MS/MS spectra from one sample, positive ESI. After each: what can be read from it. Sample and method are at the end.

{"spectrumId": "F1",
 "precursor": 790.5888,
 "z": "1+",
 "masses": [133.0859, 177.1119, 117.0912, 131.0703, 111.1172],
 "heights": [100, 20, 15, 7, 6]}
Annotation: By mass alone: 133.0859 C6H13O3+, 131.0703 C6H11O3+, 117.0912 C6H13O2+, 111.1172 C8H15+. tR 5.8 min.

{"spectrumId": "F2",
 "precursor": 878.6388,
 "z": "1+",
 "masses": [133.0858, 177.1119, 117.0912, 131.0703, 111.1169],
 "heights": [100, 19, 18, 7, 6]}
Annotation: By mass alone: 133.0858 C6H13O3+, 131.0703 C6H11O3+, 117.0912 C6H13O2+, 111.1169 C8H15+. tR 5.8 min.

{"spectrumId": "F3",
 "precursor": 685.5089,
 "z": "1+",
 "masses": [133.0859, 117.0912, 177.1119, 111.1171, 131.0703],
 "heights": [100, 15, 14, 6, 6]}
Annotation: By mass alone: 133.0859 C6H13O3+, 131.0703 C6H11O3+, 117.0912 C6H13O2+, 111.1171 C8H15+. tR 5.8 min.

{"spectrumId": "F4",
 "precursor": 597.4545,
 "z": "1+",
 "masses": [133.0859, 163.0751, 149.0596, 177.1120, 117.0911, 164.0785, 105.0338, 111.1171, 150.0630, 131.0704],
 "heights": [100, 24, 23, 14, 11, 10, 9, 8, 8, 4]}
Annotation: By mass alone: 133.0859 C6H13O3+, 117.0911 C6H13O2+, 111.1171 C8H15+. tR 5.9 min.

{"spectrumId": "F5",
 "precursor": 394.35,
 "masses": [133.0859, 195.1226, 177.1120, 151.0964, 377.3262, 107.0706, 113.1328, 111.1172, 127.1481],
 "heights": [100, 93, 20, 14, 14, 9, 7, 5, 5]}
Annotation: By mass alone: 151.0964 C6H15O4+, 133.0859 C6H13O3+, 113.1328 C8H17+, 107.0706 C4H11O3+. tR 5.9 min.

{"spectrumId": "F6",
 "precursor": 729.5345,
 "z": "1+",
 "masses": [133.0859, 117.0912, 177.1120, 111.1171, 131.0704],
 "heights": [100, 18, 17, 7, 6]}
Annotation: By mass alone: 133.0859 C6H13O3+, 131.0704 C6H11O3+, 117.0912 C6H13O2+, 111.1171 C8H15+. tR 5.9 min.

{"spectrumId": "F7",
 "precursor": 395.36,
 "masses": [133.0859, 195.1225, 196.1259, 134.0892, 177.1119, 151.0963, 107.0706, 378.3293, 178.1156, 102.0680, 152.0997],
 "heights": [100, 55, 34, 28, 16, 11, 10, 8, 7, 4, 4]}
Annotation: By mass alone: 133.0859 C6H13O3+, 107.0706 C4H11O3+. tR 5.9 min.

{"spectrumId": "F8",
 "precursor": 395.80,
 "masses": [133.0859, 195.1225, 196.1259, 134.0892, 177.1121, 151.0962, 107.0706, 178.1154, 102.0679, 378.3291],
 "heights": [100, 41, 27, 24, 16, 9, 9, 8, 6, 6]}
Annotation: By mass alone: 133.0859 C6H13O3+, 107.0706 C4H11O3+. tR 5.9 min.

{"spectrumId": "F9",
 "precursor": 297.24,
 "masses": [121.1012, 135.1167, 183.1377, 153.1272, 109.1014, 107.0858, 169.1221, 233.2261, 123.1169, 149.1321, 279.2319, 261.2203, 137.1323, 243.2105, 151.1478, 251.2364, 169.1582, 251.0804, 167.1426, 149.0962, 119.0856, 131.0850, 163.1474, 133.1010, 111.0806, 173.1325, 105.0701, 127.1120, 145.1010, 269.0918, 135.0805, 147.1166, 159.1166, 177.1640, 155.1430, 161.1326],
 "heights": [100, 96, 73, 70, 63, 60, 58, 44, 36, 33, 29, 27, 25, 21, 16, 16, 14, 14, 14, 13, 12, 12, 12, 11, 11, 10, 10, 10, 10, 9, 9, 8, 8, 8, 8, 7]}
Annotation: By mass alone: 163.1474 C12H19+. tR 6.0 min.

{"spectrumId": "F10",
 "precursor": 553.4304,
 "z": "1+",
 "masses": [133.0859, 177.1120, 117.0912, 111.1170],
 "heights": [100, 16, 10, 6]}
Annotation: By mass alone: 133.0859 C6H13O3+, 117.0912 C6H13O2+, 111.1170 C8H15+. tR 6.0 min.

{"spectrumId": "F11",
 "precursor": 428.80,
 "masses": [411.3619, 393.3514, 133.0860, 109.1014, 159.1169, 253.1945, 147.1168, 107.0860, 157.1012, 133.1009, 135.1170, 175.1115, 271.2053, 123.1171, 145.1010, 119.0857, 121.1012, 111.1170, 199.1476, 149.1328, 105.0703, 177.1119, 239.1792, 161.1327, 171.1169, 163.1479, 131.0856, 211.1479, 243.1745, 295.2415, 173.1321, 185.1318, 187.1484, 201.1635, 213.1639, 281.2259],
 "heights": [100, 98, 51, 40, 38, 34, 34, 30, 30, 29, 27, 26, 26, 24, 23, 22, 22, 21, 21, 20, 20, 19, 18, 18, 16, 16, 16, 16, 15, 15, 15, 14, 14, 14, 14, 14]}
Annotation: By mass alone: 173.1321 C13H17+, 171.1169 C13H15+, 163.1479 C12H19+, 161.1327 C12H17+, 159.1169 C12H15+, 157.1012 C12H13+, 149.1328 C11H17+, 147.1168 C11H15+, 145.1010 C11H13+, 135.1170 C10H15+, 133.1009 C10H13+, 133.0860 C6H13O3+, 131.0856 C10H11+, 123.1171 C9H15+, 119.0857 C9H11+, 111.1170 C8H15+, 109.1014 C8H13+, 107.0860 C8H11+, 105.0703 C8H9+. tR 6.0 min.

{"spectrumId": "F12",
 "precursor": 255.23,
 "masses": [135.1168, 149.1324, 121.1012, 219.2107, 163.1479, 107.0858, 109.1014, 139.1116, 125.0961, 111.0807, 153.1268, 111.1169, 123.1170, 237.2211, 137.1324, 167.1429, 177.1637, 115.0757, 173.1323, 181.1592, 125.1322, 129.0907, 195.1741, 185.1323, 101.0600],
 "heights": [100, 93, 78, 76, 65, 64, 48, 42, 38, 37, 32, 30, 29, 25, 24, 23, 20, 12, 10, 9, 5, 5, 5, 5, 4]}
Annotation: By mass alone: 167.1429 C11H19O+, 139.1116 C9H15O+, 137.1324 C10H17+, 125.1322 C9H17+, 125.0961 C8H13O+, 123.1170 C9H15+, 111.1169 C8H15+. tR 6.0 min.

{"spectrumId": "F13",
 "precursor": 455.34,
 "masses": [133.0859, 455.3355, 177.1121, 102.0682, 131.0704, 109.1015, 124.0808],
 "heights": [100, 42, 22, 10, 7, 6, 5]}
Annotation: By mass alone: 133.0859 C6H13O3+, 131.0704 C6H11O3+, 109.1015 C8H13+. tR 6.0 min.

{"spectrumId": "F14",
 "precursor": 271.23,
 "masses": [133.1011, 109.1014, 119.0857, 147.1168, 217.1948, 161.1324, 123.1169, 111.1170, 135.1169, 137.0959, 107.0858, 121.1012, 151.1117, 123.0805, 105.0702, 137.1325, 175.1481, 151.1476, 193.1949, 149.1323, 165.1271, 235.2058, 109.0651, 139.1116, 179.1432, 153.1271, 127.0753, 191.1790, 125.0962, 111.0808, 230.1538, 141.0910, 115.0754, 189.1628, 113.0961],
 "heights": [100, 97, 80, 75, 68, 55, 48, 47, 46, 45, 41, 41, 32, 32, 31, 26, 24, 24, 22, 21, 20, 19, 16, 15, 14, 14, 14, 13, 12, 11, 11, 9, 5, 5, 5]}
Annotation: Unknown. tR 6.0 min.

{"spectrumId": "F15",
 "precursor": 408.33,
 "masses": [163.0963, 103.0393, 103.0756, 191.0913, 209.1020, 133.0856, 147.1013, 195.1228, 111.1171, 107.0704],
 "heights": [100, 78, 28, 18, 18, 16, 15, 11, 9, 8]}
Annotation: By mass alone: 147.1013 C7H15O3+, 133.0856 C6H13O3+, 111.1171 C8H15+, 107.0704 C4H11O3+, 103.0756 C5H11O2+, 103.0393 C4H7O3+. tR 6.0 min.

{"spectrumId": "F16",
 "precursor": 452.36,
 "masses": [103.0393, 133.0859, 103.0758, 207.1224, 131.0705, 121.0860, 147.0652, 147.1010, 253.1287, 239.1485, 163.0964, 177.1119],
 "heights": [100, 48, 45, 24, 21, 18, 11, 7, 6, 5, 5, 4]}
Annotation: By mass alone: 147.0652 C6H11O4+, 133.0859 C6H13O3+, 131.0705 C6H11O3+, 103.0758 C5H11O2+, 103.0393 C4H7O3+. tR 6.0 min.

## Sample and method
Organisms in the study include: Homo sapiens, Felis catus
Acquired on: qExactive
Method: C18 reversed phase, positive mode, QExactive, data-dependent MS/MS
Extract: 70% methanol swab extract
Project: Fermentation Festival Samples GNPS
Keywords: Fermentation
Accession: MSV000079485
